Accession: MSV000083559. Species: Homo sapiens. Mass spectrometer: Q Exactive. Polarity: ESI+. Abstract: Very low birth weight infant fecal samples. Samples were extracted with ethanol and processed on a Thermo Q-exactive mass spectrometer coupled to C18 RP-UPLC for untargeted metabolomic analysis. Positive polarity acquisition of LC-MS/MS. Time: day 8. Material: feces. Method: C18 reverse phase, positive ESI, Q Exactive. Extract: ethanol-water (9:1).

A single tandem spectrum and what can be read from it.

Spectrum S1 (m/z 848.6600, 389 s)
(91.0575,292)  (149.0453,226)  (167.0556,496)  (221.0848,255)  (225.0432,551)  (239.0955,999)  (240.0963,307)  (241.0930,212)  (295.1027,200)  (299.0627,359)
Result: Likely the lipid HexCer 42:2;O3 (C48H91NO9, [M+Na]+). This ion alone may not settle the call.
Assigned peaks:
- m/z 149.0453 C5H9O5+
- m/z 167.0556 C5H11O6+
- m/z 221.0848 C15H11NO+•
- m/z 239.0955 C15H13NO2+•
- m/z 241.0930 C8H17O8+
- m/z 295.1027 C11H19O9+
